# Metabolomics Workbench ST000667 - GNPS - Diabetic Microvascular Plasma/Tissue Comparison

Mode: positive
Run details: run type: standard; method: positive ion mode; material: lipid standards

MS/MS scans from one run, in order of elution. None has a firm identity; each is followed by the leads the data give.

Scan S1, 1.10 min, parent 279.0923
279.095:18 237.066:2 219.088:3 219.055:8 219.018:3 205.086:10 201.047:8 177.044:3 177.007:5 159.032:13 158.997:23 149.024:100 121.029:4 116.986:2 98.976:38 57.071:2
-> Reads as metal adduct ion. Estimated probability 0.56.

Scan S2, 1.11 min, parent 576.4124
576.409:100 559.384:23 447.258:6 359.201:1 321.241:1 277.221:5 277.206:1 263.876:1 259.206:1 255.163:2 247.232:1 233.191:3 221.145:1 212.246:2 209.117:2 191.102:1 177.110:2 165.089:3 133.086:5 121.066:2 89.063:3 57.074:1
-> [M+NH4]+ of C30H54O9; best candidate, uncertain: Anapoe-X-114, CC(C)(C)CC(C)(C)c1ccc(OCCOCCOCCOCCOCCOCCOCCOCCO)cc1. A better scan would help confirm this. Estimated probability 0.54.
Peaks: 576.409 C30H58NO9+ precursor; 559.384 C30H55O9+; 447.258 C22H39O9+; 233.191 C16H25O+; 209.117 C12H17O3+; 165.089 C10H13O2+; 133.086 C6H13O3+
Chance of each structure for C30H54O9 [M+NH4]+: Anapoe-X-114, CC(C)(C)CC(C)(C)c1ccc(OCCOCCOCCOCCOCCOCCOCCOCCO)cc1: 0.54; CCCCCCCCc1ccc(OCCOCCOCCOCCOCCOCCOCCOCCO)cc1: 0.04; something else: 0.42

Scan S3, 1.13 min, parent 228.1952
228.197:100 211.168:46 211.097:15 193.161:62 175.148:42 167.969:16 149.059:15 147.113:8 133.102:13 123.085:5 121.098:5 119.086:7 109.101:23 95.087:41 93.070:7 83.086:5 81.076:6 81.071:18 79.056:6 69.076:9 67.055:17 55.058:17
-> Neutral losses: NH3 to 211.168. By mass alone: 109.101 C8H13+, 83.086 C6H11+, 81.071 C6H9+, 67.055 C5H7+.

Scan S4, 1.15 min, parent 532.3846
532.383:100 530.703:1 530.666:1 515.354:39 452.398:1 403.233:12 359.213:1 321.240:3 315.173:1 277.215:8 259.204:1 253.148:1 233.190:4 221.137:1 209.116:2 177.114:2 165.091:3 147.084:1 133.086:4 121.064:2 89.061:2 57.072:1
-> Likely CC(C)(C)CC(C)(C)c1ccc(OCCOCCOCCOCCOCCOCCOCCO)cc1 (C28H50O8, [M+NH4]+). Class: Benzene and substituted derivatives. Estimated probability 0.72.
Peaks: 532.383 C28H54NO8+ precursor; 515.354 C28H51O8+; 403.233 C20H35O8+; 277.215 C18H29O2+; 233.190 C16H25O+; 209.116 C12H17O3+; 165.091 C10H13O2+; 121.064 C8H9O+
Chance of each structure for C28H50O8 [M+NH4]+: CC(C)(C)CC(C)(C)c1ccc(OCCOCCOCCOCCOCCOCCOCCO)cc1: 0.72; CCCCCC(C)(C)c1ccc(OCCOCCOCCOCCOCCOCCOCCO)cc1: 0.03; something else: 0.25

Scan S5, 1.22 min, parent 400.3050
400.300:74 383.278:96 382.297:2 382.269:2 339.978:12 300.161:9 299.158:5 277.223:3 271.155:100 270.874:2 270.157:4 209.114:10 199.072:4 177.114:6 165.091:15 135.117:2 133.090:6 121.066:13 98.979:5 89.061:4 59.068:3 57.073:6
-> Neutral losses: NH3 to 383.278. Candidate ion formulas, none certain: C22H42NO5+, score 0.90. Assuming C22H42NO5+: peaks explained: 383.278 C22H39O5+, 271.155 C14H23O5+, 165.091 C10H13O2+. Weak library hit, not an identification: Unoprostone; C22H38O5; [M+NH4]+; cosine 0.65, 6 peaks.

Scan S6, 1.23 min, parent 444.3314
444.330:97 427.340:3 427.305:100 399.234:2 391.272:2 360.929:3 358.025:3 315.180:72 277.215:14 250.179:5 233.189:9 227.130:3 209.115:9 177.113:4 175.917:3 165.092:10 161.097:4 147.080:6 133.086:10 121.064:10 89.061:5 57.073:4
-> Likely CC(C)(C)CC(C)(C)c1ccc(OCCOCCOCCOCCOCCO)cc1 (C24H42O6, [M+NH4]+). Estimated probability 0.73.
Peaks: 444.330 C24H46NO6+ precursor; 427.305 C24H43O6+; 315.180 C16H27O6+; 233.189 C16H25O+; 147.080 C10H11O+; 121.064 C8H9O+
Chance of each structure for C24H42O6 [M+NH4]+: CC(C)(C)CC(C)(C)c1ccc(OCCOCCOCCOCCOCCO)cc1: 0.73; CCCCCC(C)(C)c1ccc(OCCOCCOCCOCCOCCO)cc1: 0.05; something else: 0.22

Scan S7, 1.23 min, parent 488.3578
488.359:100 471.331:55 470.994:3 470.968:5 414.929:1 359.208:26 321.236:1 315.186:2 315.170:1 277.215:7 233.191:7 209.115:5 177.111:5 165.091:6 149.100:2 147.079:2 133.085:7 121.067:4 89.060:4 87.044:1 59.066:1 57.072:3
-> Likely CC(C)(C)CC(C)(C)c1ccc(OCCOCCOCCOCCOCCOCCO)cc1 (C26H46O7, [M+NH4]+). Estimated probability 0.77.
Peaks: 488.359 C26H50NO7+ precursor; 471.331 C26H47O7+; 359.208 C18H31O7+; 233.191 C16H25O+; 165.091 C10H13O2+
Chance of each structure for C26H46O7 [M+NH4]+: CC(C)(C)CC(C)(C)c1ccc(OCCOCCOCCOCCOCCOCCO)cc1: 0.77; something else: 0.23

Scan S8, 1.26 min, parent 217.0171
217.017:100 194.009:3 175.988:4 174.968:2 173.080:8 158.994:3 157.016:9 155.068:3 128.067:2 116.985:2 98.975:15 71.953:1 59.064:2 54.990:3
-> Reads as metal adduct ion. Estimated probability 0.62.

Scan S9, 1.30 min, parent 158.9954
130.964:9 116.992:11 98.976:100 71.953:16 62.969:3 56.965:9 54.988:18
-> Reads as inorganic or metal-containing ion. Estimated probability 0.80.

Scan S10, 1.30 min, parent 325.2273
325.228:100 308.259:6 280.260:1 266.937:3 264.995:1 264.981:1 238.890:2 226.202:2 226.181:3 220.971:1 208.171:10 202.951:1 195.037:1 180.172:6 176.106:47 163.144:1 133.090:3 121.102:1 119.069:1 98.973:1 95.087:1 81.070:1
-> Candidate ion formulas, none certain: C21H29N2O+, score 0.43.

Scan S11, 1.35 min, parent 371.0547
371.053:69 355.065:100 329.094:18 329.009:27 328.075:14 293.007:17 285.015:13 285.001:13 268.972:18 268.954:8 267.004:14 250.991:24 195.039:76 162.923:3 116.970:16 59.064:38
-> Reads as metal adduct ion. A better scan would help confirm this. Estimated probability 0.60.

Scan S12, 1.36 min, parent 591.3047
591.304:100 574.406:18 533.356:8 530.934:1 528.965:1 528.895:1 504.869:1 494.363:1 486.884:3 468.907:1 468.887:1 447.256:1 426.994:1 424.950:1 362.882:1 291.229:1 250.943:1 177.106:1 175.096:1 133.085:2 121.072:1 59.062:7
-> Best ion formula, uncertain: C30H49NaO8P+. Another ion of the same compound would help confirm this.

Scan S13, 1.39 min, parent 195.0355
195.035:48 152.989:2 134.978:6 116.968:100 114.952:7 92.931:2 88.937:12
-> Reads as inorganic or metal-containing ion. Estimated probability 0.80.

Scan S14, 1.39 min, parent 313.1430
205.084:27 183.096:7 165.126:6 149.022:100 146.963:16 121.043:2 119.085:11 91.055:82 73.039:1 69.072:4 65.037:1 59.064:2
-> Likely Benzyl butyl phthalate, CCCCOC(=O)c1ccccc1C(=O)OCc1ccccc1 or a close isomer (C19H20O4, [M+H]+). Estimated probability 0.80.
Peaks: 165.126 C11H17O+; 149.022 C8H5O3+; 119.085 C9H11+; 91.055 C7H7+
Chance of each structure for C19H20O4 [M+H]+: Benzyl butyl phthalate, CCCCOC(=O)c1ccccc1C(=O)OCc1ccccc1: 0.44; something else: 0.56

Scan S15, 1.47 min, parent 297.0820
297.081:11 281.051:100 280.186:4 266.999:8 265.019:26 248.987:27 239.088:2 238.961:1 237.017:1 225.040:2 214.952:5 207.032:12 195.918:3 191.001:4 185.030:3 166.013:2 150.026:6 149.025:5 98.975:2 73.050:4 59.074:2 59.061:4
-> Reads as siloxane background ion. Estimated probability 0.95.

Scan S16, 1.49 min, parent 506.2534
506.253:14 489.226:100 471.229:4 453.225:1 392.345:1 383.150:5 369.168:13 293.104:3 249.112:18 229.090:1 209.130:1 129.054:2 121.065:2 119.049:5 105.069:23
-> Best ion formula, uncertain: C30H36NO6+. Estimated probability 0.57.
Peaks: 506.253 C30H36NO6+ precursor; 489.226 C30H33O6+; 383.150 C22H23O6+; 369.168 C22H25O5+; 249.112 C14H17O4+; 119.049 C8H7O+; 105.069 C8H9+

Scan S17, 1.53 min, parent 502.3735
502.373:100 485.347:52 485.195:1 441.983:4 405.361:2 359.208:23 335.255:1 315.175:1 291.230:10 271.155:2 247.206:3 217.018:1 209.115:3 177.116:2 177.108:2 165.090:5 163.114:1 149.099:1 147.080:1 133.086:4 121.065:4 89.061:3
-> Ion C27H52NO7+, likely [M+NH4]+ of C27H48O7; structure open. Estimated probability 0.90.
Peaks: 502.373 C27H52NO7+ precursor; 485.347 C27H49O7+; 359.208 C18H31O7+; 247.206 C17H27O+; 165.090 C10H13O2+; 121.065 C8H9O+
Chance of each structure for C27H48O7 [M+NH4]+: CCCCCCC(C)(C)c1ccc(OCCOCCOCCOCCOCCOCCO)cc1: 0.13; CCCCCCCCCc1ccc(OCCOCCOCCOCCOCCOCCO)cc1: 0.12; something else: 0.75

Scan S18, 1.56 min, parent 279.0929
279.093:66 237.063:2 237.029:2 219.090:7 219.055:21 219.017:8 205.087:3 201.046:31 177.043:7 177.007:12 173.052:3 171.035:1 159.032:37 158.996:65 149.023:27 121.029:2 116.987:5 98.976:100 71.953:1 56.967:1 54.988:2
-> Ion formula C18H16OP+; adduct and structure open. Some main peaks are unassigned, so the spectrum may be mixed.

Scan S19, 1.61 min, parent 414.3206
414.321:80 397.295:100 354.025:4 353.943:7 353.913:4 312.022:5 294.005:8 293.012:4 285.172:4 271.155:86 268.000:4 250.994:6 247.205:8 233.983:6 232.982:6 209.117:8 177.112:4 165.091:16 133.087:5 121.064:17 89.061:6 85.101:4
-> Tentatively CCCCCCC(C)(C)c1ccc(OCCOCCOCCOCCO)cc1 or a related isomer (C23H40O5, [M+NH4]+). Estimated probability 0.51.
Peaks: 414.321 C23H44NO5+ precursor; 397.295 C23H41O5+; 271.155 C14H23O5+; 209.117 C12H17O3+; 165.091 C10H13O2+; 121.064 C8H9O+
Chance of each structure for C23H40O5 [M+NH4]+: CCCCCCC(C)(C)c1ccc(OCCOCCOCCOCCO)cc1: 0.43; nonoxynol 4, CCCCCCCCCc1ccc(OCCOCCOCCOCCO)cc1: 0.14; CCCCCC(C)(CC)c1ccc(OCCOCCOCCOCCO)cc1: 0.03; something else: 0.40

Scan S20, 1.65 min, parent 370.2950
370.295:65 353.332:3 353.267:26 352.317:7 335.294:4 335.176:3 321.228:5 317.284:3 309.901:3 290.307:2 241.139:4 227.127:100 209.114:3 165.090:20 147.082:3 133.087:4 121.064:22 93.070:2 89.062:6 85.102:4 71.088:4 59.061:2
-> Tentatively CCCCCCC(C)(C)c1ccc(OCCOCCOCCO)cc1 or a related isomer (C21H36O4, [M+NH4]+). Estimated probability 0.51.
Peaks: 370.295 C21H40NO4+ precursor; 353.267 C21H37O4+; 227.127 C12H19O4+; 165.090 C10H13O2+; 121.064 C8H9O+; 85.102 C6H13+
Chance of each structure for C21H36O4 [M+NH4]+: CCCCCCC(C)(C)c1ccc(OCCOCCOCCO)cc1: 0.43; 2-[2-[2-(4-nonylphenoxy)ethoxy]ethoxy]ethanol, CCCCCCCCCc1ccc(OCCOCCOCCO)cc1: 0.03; something else: 0.54

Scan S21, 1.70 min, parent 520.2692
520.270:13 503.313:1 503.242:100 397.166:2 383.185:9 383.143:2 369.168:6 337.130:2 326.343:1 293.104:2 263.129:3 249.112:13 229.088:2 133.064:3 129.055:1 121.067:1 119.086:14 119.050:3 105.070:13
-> Best ion formula, uncertain: C31H38NO6+. Estimated probability 0.58.
Peaks: 520.270 C31H38NO6+ precursor; 503.242 C31H35O6+; 383.185 C23H27O5+; 369.168 C22H25O5+; 249.112 C14H17O4+; 119.086 C9H11+; 105.070 C8H9+

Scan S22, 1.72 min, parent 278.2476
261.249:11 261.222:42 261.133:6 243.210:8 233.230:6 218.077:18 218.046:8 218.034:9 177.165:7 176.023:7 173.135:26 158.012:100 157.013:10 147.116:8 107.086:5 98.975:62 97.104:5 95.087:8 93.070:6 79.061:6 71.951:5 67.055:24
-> Neutral losses: NH3 to 261.222. By mass alone: 147.116 C11H15+, 107.086 C8H11+, 93.070 C7H9+, 67.055 C5H7+.
